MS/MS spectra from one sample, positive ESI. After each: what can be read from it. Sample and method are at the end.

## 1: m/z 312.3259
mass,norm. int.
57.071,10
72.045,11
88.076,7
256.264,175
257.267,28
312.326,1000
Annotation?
[M+H]+ of C20H41NO; a weak lead is N-ethyloctadecanamide, CCCCCCCCCCCCCCCCCC(=O)NCC or something close to it. Class: Fatty Acyls. Estimated probability 0.52. Elutes at 369 s.
Peaks: 57.071: C4H9+; 72.045: C3H6NO+; 256.264: C16H34NO+; 312.326: precursor

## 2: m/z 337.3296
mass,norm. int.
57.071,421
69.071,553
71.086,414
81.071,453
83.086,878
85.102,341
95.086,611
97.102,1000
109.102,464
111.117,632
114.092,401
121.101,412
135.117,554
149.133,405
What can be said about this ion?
Best ion formula, uncertain: C22H42NO+. The selected precursor is its M+1 isotope peak. Estimated probability 0.53. Elutes at 380 s.

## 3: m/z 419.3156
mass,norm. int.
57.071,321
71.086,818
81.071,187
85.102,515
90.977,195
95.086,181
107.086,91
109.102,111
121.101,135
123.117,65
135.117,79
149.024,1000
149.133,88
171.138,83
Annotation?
[M+H]+ of C26H42O4; a weak lead is Diisononyl phthalate, CC(C)CCCCCCOC(=O)c1ccccc1C(=O)OCCCCCCC(C)C or something close to it. Class: Benzene and substituted derivatives. Estimated probability 0.59. Elutes at 380 s.
Peaks: 57.071: C4H9+; 71.086: C5H11+; 81.071: C6H9+; 85.102: C6H13+; 95.086: C7H11+; 107.086: C8H11+; 109.102: C8H13+; 121.101: C9H13+; 135.117: C10H15+; 149.024: C8H5O3+; 149.133: C11H17+; 171.138: C10H19O2+
Ranked candidates for C26H42O4 [M+H]+: Diisononyl phthalate, CC(C)CCCCCCOC(=O)c1ccccc1C(=O)OCCCCCCC(C)C: 0.59; Bis(3,5,5-trimethylhexyl) phthalate, CC(CCOC(=O)c1ccccc1C(=O)OCCC(C)CC(C)(C)C)CC(C)(C)C: 0.04; not listed: 0.37

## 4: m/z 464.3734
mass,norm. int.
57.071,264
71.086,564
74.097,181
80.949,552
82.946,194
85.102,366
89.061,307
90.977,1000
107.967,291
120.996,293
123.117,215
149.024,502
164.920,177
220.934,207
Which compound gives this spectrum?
Best ion formula, uncertain: C28H50NO4+. Estimated probability 0.56. Elutes at 365 s.
Peaks: 57.071: C4H9+; 71.086: C5H11+; 85.102: C6H13+; 149.024: C8H5O3+

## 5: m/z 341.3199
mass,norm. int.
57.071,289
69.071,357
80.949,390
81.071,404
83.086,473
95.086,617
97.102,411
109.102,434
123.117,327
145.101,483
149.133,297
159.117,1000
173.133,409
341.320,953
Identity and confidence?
Best ion formula, uncertain: C25H41+. Estimated probability 0.76. Elutes at 381 s.
Peaks: 57.071: C4H9+; 69.071: C5H9+; 81.071: C6H9+; 83.086: C6H11+; 95.086: C7H11+; 97.102: C7H13+; 109.102: C8H13+; 145.101: C11H13+; 149.133: C11H17+; 159.117: C12H15+; 173.133: C13H17+; 341.320: precursor
Ranked candidates for C25H42O [M+H-H2O]+: Nymphayol, CCCCC(C)C1CCC2C3CC=C4CC(O)CCC4(C)C3CCC12C: 0.37; CC(C)CCC(C)C1CCC2C3CC=C4CC(O)CCC4C3CCC12C: 0.08; CC(C)CC(C)C1CCC2C3CC=C4CC(O)CCC4(C)C3CCC12C: 0.06; not listed: 0.49

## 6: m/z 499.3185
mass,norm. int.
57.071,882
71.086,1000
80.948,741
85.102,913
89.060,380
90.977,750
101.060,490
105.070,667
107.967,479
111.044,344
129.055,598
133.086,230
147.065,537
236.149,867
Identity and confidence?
Best ion formula, uncertain: C29H48KO4+. Estimated probability 0.70. Elutes at 379 s.
Peaks: 57.071: C4H9+; 71.086: C5H11+; 85.102: C6H13+; 101.060: C5H9O2+; 105.070: C8H9+; 111.044: C6H7O2+; 129.055: C6H9O3+; 147.065: C6H11O4+

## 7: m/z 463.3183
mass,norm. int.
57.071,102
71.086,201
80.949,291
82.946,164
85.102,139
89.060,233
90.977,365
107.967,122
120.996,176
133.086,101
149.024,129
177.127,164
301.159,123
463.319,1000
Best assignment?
Fragments with one fitting formula: 133.086 C6H13O3+, 89.060 C4H9O2+, 85.102 C6H13+. Elutes at 364 s.

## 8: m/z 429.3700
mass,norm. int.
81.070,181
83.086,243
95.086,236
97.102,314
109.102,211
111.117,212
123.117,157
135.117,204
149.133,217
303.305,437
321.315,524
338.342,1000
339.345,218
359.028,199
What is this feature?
Fragments with one fitting formula: 149.133 C11H17+, 135.117 C10H15+, 111.117 C8H15+, 109.102 C8H13+, 97.102 C7H13+, 95.086 C7H11+, 83.086 C6H11+, 81.070 C6H9+. Tentative formulas, best first: C24H49N2O4+ (score 0.16, explains 87%). Elutes at 373 s.

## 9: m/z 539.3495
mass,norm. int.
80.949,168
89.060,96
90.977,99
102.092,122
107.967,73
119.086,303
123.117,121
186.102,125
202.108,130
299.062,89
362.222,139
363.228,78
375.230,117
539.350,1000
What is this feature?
Fragments with one fitting formula: 119.086 C9H11+, 102.092 C5H12NO+, 89.060 C4H9O2+. Elutes at 364 s.

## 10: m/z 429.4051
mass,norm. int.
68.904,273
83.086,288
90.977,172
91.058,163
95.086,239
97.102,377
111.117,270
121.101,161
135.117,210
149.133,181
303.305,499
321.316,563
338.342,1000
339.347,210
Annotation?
Best ion formula, uncertain: C25H53N2O3+. A better scan would help confirm this. Estimated probability 0.76. Elutes at 370 s.
Peaks: 83.086: C6H11+; 95.086: C7H11+; 97.102: C7H13+; 111.117: C8H15+; 121.101: C9H13+; 135.117: C10H15+; 149.133: C11H17+; 303.305: C22H39+; 321.316: C22H41O+; 338.342: C22H44NO+

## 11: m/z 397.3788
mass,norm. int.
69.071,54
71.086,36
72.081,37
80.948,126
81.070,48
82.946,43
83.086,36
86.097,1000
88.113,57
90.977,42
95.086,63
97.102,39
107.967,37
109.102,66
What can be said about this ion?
Likely formula C24H48N2O2 ([M+H]+, ion C24H49N2O2+). Estimated probability 0.83. Elutes at 377 s.
Peaks: 69.071: C5H9+; 81.070: C6H9+; 86.097: C5H12N+; 88.113: C5H14N+; 95.086: C7H11+; 109.102: C8H13+

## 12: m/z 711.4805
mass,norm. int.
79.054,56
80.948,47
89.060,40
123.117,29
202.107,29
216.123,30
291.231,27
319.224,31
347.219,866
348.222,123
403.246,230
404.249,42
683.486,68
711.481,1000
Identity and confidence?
Best ion formula, uncertain: C41H68NaO8+. Estimated probability 0.66. Elutes at 382 s.
Peaks: 79.054: C6H7+; 347.219: C19H32NaO4+; 403.246: C22H36NaO5+; 683.486: C40H68NaO7+; 711.481: precursor

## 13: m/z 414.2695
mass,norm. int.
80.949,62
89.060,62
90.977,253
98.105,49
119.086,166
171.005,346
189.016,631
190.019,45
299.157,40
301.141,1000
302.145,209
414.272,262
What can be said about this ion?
Best ion formula, uncertain: C18H40NO9+. This spectrum alone may not be enough to confirm it. Much of the strong signal is not assigned to this ion. Elutes at 370 s.

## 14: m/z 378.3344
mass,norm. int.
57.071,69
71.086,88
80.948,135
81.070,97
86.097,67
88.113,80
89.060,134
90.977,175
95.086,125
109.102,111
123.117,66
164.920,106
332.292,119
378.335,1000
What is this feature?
Fragments with one fitting formula: 109.102 C8H13+, 95.086 C7H11+, 89.060 C4H9O2+, 88.113 C5H14N+, 86.097 C5H12N+, 81.070 C6H9+, 71.086 C5H11+. Elutes at 373 s.

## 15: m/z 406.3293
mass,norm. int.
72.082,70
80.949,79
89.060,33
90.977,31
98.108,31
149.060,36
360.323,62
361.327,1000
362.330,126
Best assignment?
Best ion formula, uncertain: C23H45NNaO3+. A better scan would help confirm this. Much of the strong signal is not assigned to this ion. Elutes at 372 s.

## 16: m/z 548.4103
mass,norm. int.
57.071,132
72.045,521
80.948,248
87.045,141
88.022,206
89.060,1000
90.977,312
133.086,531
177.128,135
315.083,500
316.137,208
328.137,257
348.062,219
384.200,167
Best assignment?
Fragments with one fitting formula: 133.086 C6H13O3+, 89.060 C4H9O2+, 87.045 C4H7O2+, 72.045 C3H6NO+. Elutes at 372 s.

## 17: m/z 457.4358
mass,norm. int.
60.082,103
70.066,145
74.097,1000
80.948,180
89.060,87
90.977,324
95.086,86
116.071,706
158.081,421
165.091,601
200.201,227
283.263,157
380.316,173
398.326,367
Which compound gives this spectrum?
Fragments with one fitting formula: 158.081 C7H12NO3+, 116.071 C5H10NO2+, 95.086 C7H11+, 89.060 C4H9O2+, 74.097 C4H12N+. Tentative formulas, best first: C27H57N2O3+ (score 0.47, explains 64%). Elutes at 371 s.

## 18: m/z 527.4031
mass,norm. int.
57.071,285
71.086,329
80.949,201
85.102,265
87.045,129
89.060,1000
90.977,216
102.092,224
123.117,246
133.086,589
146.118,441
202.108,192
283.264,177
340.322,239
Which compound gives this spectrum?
Fragments with one fitting formula: 146.118 C7H16NO2+, 133.086 C6H13O3+, 102.092 C5H12NO+, 89.060 C4H9O2+, 87.045 C4H7O2+, 85.102 C6H13+, 71.086 C5H11+. Elutes at 373 s.

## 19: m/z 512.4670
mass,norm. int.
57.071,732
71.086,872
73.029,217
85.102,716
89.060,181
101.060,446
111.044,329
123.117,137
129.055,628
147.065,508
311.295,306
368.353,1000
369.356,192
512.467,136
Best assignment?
Best ion formula, uncertain: C31H62NO4+. A better scan would help confirm this. Estimated probability 0.85. Elutes at 376 s.
Peaks: 57.071: C4H9+; 71.086: C5H11+; 73.029: C3H5O2+; 85.102: C6H13+; 101.060: C5H9O2+; 111.044: C6H7O2+; 129.055: C6H9O3+; 147.065: C6H11O4+; 311.295: C20H39O2+; 368.353: C23H46NO2+; 512.467: precursor

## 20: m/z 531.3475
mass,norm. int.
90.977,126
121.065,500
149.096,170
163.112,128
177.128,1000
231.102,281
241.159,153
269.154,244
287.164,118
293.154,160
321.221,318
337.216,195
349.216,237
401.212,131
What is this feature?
Fragments with one fitting formula: 163.112 C11H15O+, 149.096 C10H13O+, 121.065 C8H9O+. Tentative formulas, best first: C35H47O4+ (score 0.41, explains 85%). Elutes at 375 s.

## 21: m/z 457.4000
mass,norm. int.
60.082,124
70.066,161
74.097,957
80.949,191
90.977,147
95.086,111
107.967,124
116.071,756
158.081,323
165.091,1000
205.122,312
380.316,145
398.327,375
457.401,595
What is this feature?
Tentative formulas, best first: C26H53N2O4+ (score 0.60, explains 64%). Top candidate: [M+H]+ of C26H52N2O4. Under C26H53N2O4+: main product ions: 398.327 C23H44NO4+, 205.122 C13H17O2+, 165.091 C10H13O2+, 158.081 C7H12NO3+, 116.071 C5H10NO2+, 95.086 C7H11+, 74.097 C4H12N+, 70.066 C4H8N+, 60.082 C3H10N+. Elutes at 381 s.

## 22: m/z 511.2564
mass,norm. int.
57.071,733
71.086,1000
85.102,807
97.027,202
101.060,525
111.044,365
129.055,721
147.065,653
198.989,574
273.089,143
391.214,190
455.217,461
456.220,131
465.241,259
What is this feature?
Fragments with one fitting formula: 129.055 C6H9O3+, 111.044 C6H7O2+, 101.060 C5H9O2+, 85.102 C6H13+. Elutes at 383 s.

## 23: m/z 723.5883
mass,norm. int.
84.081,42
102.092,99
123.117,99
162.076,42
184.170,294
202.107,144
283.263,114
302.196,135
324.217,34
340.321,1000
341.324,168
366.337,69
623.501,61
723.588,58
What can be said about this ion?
Best ion formula, uncertain: C42H79N2O7+. Estimated probability 0.62. Elutes at 368 s.
Peaks: 84.081: C5H10N+; 102.092: C5H12NO+; 162.076: C6H12NO4+; 184.170: C11H22NO+; 202.107: C9H16NO4+; 283.263: C18H35O2+; 340.321: C21H42NO2+; 366.337: C23H44NO2+; 623.501: C36H67N2O6+; 723.588: precursor

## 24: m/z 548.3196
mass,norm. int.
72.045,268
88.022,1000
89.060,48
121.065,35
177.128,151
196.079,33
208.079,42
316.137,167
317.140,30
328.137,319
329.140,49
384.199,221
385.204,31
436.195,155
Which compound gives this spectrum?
Best ion formula, uncertain: C34H46NO3S+. Estimated probability 0.57. Elutes at 365 s.
Peaks: 72.045: C3H6NO+; 88.022: C3H6NS+; 177.128: C12H17O+; 208.079: C11H14NOS+; 316.137: C18H22NO2S+; 328.137: C19H22NO2S+; 384.199: C23H30NO2S+; 436.195: C26H30NO3S+

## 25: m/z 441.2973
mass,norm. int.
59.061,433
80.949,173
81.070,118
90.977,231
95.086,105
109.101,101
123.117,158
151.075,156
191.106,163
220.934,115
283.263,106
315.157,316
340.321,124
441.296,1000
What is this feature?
Fragments with one fitting formula: 109.101 C8H13+, 95.086 C7H11+, 81.070 C6H9+. Elutes at 370 s.

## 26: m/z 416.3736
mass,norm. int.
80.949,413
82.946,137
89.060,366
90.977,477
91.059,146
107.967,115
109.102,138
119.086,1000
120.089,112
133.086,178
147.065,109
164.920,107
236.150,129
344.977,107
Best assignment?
Best ion formula, uncertain: C24H50NO4+. Estimated probability 0.71. Elutes at 375 s.
Peaks: 109.102: C8H13+; 119.086: C9H11+; 147.065: C6H11O4+

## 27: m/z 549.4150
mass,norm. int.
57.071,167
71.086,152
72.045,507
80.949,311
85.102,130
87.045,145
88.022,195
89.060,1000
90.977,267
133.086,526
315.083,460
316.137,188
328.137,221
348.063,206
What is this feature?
Fragments with one fitting formula: 133.086 C6H13O3+, 89.060 C4H9O2+, 87.045 C4H7O2+, 85.102 C6H13+, 72.045 C3H6NO+, 71.086 C5H11+. Elutes at 372 s.

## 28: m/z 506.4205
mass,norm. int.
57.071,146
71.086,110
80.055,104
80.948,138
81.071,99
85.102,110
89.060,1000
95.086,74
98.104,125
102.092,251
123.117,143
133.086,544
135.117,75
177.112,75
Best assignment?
Best ion formula, uncertain: C31H56NO4+. This spectrum alone may not be enough to confirm it. Estimated probability 0.57. Elutes at 381 s.
Peaks: 57.071: C4H9+; 71.086: C5H11+; 81.071: C6H9+; 85.102: C6H13+; 95.086: C7H11+; 135.117: C10H15+

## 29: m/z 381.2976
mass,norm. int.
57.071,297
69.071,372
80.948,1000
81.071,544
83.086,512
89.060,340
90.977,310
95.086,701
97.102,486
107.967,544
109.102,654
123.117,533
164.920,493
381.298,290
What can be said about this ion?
Best ion formula, uncertain: C21H42NaO4+. Estimated probability 0.87. Elutes at 378 s.
Peaks: 57.071: C4H9+; 69.071: C5H9+; 81.071: C6H9+; 83.086: C6H11+; 95.086: C7H11+; 97.102: C7H13+; 109.102: C8H13+; 381.298: precursor

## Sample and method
Source: Mus musculus
Instrument: Q Exactive Plus
Study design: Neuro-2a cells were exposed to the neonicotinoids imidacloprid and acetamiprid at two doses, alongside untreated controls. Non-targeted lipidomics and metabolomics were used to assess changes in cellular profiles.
Run details: treatment: acetamiprid; material: cells; strain: Neuro-2a
Study: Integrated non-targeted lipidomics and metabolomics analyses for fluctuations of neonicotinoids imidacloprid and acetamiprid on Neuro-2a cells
